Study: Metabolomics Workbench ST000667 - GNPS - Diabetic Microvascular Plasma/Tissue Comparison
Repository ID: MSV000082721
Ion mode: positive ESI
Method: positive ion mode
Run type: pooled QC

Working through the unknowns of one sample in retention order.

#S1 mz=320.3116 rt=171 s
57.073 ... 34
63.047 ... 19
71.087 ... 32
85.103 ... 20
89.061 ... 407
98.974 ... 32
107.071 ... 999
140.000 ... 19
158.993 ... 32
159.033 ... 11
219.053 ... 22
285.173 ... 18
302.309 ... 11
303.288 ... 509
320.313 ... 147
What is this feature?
[M+NH4]+ of C18H38O3; a weak lead is 2-(2-tetradecoxyethoxy)ethanol, CCCCCCCCCCCCCCOCCOCCO or something close to it.
Possible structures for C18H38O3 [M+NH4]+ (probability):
62% 2-(2-tetradecoxyethoxy)ethanol, CCCCCCCCCCCCCCOCCOCCO
38% other
Assigned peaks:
107.071 = C4H11O3+
303.288 = C18H39O3+
320.313 = C18H42NO3+ (precursor)

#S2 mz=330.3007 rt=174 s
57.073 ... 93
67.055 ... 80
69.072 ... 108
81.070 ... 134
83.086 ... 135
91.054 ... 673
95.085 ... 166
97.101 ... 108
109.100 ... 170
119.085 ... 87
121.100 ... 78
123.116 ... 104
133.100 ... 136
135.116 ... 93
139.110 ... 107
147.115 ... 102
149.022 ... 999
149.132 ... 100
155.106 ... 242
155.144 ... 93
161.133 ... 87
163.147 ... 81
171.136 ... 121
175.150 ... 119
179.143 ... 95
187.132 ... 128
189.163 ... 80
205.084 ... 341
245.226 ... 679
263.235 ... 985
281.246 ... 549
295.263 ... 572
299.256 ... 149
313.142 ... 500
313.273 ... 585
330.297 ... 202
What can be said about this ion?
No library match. No formula scored well. Small ions: 119.085 C9H11+, 97.101 C7H13+, 95.085 C7H11+, 91.054 C7H7+, 83.086 C6H11+, 81.070 C6H9+, 67.055 C5H7+. Possible markers: 91.054 (benzyl or tropylium).

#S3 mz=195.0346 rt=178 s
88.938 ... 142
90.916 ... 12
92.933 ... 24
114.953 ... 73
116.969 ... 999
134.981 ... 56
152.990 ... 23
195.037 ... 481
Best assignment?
Reads as inorganic or metal-containing ion.

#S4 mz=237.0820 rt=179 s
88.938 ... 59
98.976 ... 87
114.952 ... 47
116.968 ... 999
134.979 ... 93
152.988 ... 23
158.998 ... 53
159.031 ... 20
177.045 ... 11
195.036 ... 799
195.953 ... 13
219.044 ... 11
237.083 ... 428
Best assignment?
Reads as calcium adduct ion (CaC8H21O3S+).

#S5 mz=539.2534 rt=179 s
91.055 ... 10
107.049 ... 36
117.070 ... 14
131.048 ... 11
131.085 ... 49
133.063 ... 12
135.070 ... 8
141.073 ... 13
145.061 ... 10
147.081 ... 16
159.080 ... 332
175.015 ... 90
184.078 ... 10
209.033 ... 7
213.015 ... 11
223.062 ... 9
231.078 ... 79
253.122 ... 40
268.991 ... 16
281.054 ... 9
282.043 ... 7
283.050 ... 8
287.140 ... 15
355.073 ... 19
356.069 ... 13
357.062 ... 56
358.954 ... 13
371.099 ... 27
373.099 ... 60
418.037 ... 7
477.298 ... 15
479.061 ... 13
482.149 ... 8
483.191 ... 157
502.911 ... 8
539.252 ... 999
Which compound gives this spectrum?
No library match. No formula scored well. Mass differences fit C4H8 to 483.191. Small ions: 131.085 C10H11+.

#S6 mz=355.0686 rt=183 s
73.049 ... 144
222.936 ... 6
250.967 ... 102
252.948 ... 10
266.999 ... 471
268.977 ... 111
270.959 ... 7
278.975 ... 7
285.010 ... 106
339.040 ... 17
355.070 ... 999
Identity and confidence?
Reads as siloxane background ion. May be an in-source fragment.

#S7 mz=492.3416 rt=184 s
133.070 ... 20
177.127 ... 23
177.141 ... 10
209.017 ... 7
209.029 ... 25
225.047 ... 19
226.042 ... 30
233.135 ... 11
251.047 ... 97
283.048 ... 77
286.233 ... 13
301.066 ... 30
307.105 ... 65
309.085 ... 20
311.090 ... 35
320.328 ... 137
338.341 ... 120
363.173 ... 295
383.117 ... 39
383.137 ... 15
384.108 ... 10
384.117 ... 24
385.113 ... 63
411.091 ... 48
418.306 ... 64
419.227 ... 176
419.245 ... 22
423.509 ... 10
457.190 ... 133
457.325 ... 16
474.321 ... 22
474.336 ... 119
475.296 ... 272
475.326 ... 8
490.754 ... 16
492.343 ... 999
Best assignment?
Ion formula C25H51NO6P+; adduct and structure open.

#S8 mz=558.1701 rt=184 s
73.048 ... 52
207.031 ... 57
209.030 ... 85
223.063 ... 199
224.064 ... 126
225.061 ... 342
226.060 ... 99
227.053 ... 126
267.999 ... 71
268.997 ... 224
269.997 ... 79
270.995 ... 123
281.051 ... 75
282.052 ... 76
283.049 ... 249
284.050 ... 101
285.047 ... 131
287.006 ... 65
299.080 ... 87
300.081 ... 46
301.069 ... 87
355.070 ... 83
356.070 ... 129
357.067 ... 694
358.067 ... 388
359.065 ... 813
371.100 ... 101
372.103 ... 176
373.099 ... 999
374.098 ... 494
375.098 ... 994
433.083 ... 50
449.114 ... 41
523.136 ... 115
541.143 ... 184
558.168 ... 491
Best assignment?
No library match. Tentative formulas, best first: C27H32N3O6S2+ (score 0.12, explains 100%). Mass differences fit NH3 to 541.143, H2O + NH3 to 523.136.

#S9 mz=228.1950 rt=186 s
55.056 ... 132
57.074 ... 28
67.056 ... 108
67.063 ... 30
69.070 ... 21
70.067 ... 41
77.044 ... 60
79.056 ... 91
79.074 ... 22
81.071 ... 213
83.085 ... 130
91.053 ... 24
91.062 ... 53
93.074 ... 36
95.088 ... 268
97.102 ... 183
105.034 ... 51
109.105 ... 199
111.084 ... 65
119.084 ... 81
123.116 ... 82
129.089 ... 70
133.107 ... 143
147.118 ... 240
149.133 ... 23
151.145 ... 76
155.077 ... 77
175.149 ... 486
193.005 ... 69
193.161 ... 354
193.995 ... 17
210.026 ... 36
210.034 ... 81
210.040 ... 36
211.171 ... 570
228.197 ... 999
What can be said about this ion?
Ion formula C13H26NO2+; adduct and structure open. A better scan would help confirm this.

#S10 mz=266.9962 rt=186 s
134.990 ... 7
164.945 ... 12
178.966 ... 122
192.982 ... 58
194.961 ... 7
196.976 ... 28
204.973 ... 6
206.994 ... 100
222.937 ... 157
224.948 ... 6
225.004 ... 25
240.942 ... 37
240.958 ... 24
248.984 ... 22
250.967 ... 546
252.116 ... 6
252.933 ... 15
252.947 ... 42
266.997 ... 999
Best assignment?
Reads as inorganic or metal-containing ion.

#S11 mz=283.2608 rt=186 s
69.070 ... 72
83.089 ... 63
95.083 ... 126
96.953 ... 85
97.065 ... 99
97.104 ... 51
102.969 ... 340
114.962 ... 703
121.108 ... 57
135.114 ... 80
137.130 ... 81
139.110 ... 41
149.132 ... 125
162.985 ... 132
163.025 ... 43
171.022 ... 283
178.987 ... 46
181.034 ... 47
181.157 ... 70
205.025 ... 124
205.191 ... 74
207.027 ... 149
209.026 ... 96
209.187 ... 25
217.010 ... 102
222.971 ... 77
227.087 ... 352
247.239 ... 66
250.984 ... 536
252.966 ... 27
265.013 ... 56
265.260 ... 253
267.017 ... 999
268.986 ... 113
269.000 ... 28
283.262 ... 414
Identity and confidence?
Ion formula C18H35O2+; adduct and structure open. A better scan would help confirm this. Much of the strong signal is not assigned to this ion.

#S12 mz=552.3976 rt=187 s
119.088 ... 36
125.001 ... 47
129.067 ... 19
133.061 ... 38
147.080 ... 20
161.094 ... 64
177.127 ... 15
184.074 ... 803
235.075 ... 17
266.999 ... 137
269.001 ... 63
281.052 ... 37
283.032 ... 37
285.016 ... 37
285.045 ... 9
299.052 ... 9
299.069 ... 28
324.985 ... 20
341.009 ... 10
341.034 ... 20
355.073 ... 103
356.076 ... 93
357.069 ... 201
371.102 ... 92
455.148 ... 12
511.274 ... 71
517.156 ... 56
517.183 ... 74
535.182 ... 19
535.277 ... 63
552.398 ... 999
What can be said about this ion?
Probably LPC 20:0 or its isomer PC O-20:0, C28H58NO7P, as [M+H]+.
Assigned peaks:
125.001 = C2H6O4P+
184.074 = C5H15NO4P+
552.398 = C28H59NO7P+ (precursor)

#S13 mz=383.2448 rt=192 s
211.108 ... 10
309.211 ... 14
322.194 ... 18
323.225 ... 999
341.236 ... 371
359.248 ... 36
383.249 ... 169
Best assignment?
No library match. No formula scored well. Mass differences fit C2H2O to 341.236, C2H4O2 to 323.225.

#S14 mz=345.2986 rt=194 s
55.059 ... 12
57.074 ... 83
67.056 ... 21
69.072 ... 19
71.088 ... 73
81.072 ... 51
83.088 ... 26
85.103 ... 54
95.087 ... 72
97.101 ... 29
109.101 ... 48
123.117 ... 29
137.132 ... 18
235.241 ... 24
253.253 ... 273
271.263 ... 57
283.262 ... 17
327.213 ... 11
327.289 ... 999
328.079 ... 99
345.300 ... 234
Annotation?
Tentatively the lipid MG 17:0 (C20H40O4, [M+H]+).
Assigned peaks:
109.101 = C8H13+
253.253 = C17H33O+
271.263 = C17H35O2+
327.289 = C20H39O3+
345.300 = C20H41O4+ (precursor)

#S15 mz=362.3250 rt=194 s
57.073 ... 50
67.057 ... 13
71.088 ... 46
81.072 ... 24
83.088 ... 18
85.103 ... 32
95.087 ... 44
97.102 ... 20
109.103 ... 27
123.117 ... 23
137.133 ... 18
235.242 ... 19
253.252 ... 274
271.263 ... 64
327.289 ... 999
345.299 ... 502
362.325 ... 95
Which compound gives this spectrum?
Probably MG 17:0, C20H40O4, as [M+NH4]+.
Assigned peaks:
253.252 = C17H33O+
271.263 = C17H35O2+
327.289 = C20H39O3+
345.299 = C20H41O4+
362.325 = C20H44NO4+ (precursor)

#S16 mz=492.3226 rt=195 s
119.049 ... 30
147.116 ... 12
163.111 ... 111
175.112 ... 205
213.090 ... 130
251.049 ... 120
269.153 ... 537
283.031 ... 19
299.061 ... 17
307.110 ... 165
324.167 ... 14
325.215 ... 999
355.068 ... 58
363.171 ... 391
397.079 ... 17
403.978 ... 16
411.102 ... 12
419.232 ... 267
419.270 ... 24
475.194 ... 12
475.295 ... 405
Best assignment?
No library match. Tentative formulas, best first: C28H47NO4P+ (score 0.68, explains 84%). Assuming C28H47NO4P+: fragment formulas: 475.295 C28H44O4P+, 419.232 C24H36O4P+, 363.171 C20H28O4P+, 307.110 C16H20O4P+, 175.112 C12H15O+, 163.111 C11H15O+.
